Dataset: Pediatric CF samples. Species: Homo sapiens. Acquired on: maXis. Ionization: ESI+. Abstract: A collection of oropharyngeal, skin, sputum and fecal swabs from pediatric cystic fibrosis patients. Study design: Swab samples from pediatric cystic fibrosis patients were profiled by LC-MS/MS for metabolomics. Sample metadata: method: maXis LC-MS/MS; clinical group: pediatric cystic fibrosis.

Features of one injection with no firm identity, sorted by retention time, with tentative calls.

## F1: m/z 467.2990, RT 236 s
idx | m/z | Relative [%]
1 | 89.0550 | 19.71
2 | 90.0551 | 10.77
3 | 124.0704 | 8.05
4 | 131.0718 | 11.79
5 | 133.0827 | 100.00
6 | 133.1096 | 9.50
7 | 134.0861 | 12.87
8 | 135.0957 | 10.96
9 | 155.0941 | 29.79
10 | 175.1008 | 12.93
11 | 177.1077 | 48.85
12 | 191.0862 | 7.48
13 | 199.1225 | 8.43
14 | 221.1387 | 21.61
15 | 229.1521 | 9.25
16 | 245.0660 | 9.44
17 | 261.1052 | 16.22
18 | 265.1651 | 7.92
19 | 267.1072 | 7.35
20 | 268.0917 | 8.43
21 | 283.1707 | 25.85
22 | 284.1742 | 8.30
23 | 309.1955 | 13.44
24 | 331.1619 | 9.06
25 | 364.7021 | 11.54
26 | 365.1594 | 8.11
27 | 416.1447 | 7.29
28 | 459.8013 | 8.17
Best ion formula, uncertain: C26H43O7+. This scan alone may not settle the call. Much of the strong signal is not assigned to this ion.

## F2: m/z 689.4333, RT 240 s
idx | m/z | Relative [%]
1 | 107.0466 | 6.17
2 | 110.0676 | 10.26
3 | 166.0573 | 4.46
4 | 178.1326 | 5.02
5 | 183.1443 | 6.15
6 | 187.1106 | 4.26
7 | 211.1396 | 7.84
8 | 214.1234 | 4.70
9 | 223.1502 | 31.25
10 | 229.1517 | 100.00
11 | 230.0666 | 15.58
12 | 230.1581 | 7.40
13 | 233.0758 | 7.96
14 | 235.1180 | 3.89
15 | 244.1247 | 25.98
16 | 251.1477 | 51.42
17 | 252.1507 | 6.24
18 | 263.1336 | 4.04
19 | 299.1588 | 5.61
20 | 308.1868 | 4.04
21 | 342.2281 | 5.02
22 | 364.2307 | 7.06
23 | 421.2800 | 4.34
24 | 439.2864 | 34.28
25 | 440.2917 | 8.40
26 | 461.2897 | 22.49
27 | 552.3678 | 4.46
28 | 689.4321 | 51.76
Ion C34H57N8O7+, likely [M+H]+ of C34H56N8O7; structure open. (p = 0.93).
Chance of each structure for C34H56N8O7 [M+H]+: CC(C)CC(NC(=O)C1CCCN1C(=O)C(CC(C)C)NC(=O)C1CCCN1C(=O)C(CC(C)C)NC(=O)C(N)Cc1cnc[nH]1)C(=O)O 0.28 | something else 0.72
Fragment ions: m/z 689.4321 precursor | m/z 461.2897 C27H41O6+ | m/z 439.2864 C17H39N6O7+ | m/z 308.1868 C18H22N5+ | m/z 299.1588 C14H23N2O5+ | m/z 263.1336 C9H19N4O5+ | m/z 251.1477 C11H23O6+ | m/z 244.1247 C5H18N5O6+ | m/z 233.0758 C8H13N2O6+ | m/z 230.0666 C10H8N5O2+ | m/z 223.1502 C6H19N6O3+ | m/z 211.1396 C6H19N4O4+ | m/z 187.1106 C13H15O+ | m/z 178.1326 C10H16N3+

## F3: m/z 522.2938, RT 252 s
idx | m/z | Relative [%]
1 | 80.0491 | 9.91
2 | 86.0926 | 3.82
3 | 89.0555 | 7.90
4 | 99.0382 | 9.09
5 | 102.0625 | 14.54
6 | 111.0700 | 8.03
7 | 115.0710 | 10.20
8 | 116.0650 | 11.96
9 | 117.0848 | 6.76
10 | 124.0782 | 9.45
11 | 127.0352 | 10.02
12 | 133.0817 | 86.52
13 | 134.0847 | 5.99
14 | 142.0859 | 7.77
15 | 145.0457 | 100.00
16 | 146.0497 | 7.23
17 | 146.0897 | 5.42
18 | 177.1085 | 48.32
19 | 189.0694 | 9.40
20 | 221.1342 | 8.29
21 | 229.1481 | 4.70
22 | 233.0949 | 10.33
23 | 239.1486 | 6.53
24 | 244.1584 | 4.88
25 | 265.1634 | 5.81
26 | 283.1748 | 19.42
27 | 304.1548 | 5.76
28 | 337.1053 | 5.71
Small ions: 142.0859 C7H12NO2+, 80.0491 C5H6N+.

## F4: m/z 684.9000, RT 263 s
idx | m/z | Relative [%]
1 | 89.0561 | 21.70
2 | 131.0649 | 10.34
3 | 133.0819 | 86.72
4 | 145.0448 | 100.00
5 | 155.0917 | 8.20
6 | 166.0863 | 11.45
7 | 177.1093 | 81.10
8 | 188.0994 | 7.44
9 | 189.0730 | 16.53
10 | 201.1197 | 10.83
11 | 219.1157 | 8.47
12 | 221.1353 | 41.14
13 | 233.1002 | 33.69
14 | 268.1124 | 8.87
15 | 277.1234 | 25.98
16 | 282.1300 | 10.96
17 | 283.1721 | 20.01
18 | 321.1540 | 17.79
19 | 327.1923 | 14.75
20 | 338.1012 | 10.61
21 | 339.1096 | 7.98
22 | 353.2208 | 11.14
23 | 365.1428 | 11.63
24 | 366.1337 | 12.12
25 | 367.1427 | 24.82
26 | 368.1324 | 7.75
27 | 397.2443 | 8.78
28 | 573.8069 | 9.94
Small ions: 166.0863 C9H12NO2+, 155.0917 C6H11N4O+.

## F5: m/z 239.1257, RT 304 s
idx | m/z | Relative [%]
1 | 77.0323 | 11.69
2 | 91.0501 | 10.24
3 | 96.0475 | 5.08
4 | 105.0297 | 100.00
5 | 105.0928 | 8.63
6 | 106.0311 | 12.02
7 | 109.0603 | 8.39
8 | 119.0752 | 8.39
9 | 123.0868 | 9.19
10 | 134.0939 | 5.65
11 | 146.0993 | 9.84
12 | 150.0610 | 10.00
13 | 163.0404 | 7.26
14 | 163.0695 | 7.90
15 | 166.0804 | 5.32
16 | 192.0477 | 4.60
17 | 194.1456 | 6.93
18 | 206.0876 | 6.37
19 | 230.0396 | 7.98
Best ion formula, uncertain: C13H19O4+. This scan alone may not settle the call. Much of the strong signal is not assigned to this ion.

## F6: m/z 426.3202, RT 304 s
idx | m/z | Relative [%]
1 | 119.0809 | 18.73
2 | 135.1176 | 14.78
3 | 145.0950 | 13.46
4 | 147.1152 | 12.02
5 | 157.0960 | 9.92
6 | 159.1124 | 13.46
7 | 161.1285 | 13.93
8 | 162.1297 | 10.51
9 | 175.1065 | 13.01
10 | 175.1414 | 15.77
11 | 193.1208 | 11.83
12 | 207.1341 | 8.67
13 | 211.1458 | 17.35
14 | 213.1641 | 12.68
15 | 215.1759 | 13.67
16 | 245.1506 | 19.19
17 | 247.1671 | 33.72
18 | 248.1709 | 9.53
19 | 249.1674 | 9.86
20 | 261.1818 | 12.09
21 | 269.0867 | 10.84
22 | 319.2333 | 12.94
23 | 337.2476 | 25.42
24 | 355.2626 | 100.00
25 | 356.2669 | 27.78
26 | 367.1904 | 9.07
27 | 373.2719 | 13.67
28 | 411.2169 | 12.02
[M+NH4]+ of C24H40O5; probably cholic acid, CC(CCC(=O)O)C1CCC2C3C(O)CC4CC(O)CCC4(C)C3CC(O)C12C or a near isomer. Much of the strong signal is not assigned to this ion.

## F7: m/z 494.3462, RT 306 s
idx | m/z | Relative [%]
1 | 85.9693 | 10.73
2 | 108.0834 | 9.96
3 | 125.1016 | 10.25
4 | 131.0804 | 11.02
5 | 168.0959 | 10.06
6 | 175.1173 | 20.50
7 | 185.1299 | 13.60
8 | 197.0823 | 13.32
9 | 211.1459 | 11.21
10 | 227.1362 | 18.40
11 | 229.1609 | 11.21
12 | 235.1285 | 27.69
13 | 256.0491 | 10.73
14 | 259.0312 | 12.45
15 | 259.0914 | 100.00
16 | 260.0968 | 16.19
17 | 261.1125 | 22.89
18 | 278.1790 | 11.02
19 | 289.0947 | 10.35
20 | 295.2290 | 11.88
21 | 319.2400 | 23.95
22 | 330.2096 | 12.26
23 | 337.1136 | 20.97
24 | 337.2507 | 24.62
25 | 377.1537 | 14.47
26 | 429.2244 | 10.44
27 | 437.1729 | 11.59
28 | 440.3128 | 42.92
Composition C28H48NO6+; not identified further. This scan alone may not settle the call. Much of the strong signal is not assigned to this ion.

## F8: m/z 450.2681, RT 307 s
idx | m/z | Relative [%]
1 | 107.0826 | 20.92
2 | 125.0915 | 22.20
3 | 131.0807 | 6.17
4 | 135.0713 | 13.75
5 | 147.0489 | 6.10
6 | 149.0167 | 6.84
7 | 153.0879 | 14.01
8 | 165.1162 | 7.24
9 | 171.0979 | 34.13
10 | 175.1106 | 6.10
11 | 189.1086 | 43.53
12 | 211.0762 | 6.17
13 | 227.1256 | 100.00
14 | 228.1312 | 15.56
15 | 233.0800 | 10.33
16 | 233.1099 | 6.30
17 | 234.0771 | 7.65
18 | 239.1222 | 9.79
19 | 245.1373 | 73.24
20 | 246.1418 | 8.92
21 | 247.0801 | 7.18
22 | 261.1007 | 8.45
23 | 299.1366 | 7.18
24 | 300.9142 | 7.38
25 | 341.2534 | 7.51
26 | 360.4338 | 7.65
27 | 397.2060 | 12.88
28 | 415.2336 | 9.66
Best ion formula, uncertain: C21H40NO9+. This scan alone may not settle the call.

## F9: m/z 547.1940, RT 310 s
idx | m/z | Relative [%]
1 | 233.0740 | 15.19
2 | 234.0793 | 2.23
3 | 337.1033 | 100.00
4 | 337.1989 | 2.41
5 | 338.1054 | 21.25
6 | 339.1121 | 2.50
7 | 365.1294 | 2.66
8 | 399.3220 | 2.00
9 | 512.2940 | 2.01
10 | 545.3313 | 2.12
Ranked ion formulas (unconfirmed): C23H35N2O11S+, score 0.11.

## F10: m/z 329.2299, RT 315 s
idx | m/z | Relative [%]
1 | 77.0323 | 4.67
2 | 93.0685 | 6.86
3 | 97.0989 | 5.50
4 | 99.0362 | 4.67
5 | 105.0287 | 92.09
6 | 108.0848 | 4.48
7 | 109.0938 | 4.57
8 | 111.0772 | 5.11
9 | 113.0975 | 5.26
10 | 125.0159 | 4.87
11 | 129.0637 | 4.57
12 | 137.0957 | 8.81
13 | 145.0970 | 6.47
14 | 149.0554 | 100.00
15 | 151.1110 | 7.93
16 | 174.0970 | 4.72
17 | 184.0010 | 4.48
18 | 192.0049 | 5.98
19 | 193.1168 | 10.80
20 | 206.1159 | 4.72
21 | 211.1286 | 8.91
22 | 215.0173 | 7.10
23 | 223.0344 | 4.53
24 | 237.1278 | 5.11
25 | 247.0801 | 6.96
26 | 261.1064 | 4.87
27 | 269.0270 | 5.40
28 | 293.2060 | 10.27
Best ion formula, uncertain: C18H33O5+. This scan alone may not settle the call. Much of the strong signal is not assigned to this ion.

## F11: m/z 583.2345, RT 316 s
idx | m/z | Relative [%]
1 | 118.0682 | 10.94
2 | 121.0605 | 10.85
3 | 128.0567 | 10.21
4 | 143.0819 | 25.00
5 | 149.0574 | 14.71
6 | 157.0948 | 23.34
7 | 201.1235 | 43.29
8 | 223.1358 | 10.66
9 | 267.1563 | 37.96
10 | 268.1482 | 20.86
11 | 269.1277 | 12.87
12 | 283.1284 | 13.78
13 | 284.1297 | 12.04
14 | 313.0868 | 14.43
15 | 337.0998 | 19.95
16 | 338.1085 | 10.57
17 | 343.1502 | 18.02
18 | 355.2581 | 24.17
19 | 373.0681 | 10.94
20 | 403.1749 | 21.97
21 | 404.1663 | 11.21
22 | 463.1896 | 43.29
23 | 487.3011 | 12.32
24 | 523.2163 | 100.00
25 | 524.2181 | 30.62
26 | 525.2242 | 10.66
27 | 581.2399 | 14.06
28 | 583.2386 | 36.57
Best ion formula, uncertain: C26H40NaO13+. This scan alone may not settle the call.

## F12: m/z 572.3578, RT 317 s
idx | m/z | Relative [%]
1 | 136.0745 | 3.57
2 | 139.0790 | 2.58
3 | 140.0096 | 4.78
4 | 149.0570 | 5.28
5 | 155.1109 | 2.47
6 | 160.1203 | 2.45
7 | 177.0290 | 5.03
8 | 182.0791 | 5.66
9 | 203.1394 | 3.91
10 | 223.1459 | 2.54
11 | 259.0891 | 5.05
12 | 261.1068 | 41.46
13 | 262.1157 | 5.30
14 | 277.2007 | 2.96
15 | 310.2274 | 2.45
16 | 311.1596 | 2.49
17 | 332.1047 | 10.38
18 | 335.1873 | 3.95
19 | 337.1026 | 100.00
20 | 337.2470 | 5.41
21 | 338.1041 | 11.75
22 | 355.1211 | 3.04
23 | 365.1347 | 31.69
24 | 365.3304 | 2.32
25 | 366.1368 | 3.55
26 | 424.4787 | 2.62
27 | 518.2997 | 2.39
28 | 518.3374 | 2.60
Best ion formula, uncertain: C33H50NO7+. This scan alone may not settle the call. Much of the strong signal is not assigned to this ion.

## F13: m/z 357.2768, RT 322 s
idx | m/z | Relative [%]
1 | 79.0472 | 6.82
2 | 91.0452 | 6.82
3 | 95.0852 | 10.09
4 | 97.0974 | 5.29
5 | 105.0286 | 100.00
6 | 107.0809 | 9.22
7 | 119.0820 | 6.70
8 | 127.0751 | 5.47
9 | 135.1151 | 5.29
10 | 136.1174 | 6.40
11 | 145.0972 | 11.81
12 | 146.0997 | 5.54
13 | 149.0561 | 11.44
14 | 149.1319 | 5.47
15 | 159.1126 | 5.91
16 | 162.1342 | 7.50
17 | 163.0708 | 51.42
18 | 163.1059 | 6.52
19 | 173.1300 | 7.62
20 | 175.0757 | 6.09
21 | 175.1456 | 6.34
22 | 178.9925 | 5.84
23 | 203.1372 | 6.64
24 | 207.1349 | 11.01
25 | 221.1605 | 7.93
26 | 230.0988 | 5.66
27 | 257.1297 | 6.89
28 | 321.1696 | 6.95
Best ion formula, uncertain: C24H37O2+. This scan alone may not settle the call. Much of the strong signal is not assigned to this ion.

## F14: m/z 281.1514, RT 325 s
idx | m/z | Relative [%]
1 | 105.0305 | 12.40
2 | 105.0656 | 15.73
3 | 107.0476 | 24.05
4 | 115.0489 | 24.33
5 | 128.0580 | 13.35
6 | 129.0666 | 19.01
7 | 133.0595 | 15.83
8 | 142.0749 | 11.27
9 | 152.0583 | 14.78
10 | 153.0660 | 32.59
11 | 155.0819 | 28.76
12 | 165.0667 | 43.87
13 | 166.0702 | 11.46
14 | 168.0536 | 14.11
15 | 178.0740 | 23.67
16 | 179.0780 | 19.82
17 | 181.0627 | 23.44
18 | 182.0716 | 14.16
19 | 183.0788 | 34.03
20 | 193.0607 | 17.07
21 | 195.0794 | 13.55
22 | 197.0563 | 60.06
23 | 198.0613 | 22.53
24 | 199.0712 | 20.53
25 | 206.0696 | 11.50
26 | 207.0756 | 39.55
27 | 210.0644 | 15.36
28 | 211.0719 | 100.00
Best ion formula, uncertain: C19H21O2+. This scan alone may not settle the call. Much of the strong signal is not assigned to this ion.

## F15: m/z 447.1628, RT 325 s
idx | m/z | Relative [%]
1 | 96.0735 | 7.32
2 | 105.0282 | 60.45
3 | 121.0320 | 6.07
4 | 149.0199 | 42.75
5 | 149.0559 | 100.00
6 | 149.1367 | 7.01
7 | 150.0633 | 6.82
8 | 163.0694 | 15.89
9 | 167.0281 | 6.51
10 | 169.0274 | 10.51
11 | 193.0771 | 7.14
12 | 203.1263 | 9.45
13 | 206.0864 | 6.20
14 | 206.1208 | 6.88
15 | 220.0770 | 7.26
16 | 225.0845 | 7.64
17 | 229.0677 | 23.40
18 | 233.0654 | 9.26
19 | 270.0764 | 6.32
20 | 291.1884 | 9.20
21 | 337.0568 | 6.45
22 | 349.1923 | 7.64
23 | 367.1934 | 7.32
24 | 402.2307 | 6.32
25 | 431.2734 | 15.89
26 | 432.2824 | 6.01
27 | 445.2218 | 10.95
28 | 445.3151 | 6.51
Best ion formula, uncertain: C23H27O9+. Another ion of the same compound would help confirm this. Much of the strong signal is not assigned to this ion.

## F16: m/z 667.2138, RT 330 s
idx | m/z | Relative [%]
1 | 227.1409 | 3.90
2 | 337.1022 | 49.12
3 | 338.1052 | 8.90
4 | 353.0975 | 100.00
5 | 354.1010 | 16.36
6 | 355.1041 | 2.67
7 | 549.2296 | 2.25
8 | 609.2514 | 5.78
Ranked ion formulas (unconfirmed): C24H40N2NaO18+, score 0.16.

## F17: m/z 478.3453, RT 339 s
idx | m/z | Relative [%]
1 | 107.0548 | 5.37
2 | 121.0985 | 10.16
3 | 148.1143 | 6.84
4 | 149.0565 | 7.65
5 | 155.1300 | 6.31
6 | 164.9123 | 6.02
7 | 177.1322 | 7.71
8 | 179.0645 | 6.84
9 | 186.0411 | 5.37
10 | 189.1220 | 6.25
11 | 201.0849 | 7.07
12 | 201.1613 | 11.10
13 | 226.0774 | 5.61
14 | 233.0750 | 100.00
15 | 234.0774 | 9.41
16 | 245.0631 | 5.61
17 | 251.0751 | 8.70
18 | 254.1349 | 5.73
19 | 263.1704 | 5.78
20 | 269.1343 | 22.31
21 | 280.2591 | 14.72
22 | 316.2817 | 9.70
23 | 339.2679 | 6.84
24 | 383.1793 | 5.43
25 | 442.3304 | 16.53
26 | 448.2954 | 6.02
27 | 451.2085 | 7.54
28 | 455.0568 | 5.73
Unassigned.

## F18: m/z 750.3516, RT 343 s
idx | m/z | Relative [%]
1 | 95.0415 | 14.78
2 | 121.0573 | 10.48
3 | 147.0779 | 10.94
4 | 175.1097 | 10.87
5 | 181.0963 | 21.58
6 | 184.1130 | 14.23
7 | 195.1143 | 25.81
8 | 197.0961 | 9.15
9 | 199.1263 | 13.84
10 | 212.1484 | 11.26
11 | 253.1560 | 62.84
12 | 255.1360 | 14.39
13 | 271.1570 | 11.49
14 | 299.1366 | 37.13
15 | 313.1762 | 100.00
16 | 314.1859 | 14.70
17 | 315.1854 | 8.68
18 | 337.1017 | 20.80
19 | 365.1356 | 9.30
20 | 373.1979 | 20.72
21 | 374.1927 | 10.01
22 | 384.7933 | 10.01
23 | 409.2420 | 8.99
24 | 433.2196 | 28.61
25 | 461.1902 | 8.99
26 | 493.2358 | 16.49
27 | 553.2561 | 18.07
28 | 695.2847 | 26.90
Best ion formula, uncertain: C34H56NO17+. Another ion of the same compound would help confirm this.

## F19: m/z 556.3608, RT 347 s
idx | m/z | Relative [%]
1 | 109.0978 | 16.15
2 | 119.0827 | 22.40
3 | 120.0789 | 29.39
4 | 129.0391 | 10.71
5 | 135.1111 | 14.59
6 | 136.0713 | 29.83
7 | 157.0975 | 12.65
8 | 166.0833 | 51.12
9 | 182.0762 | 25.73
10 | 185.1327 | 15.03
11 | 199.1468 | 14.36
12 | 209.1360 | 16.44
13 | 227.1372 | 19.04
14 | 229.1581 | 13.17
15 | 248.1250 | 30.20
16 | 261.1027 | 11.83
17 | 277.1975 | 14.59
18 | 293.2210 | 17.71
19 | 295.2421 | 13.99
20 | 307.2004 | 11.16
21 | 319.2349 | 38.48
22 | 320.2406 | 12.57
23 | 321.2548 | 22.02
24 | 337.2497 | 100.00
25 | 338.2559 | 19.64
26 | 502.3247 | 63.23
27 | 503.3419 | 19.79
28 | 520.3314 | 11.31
Composition C33H50NO6+; not identified further.
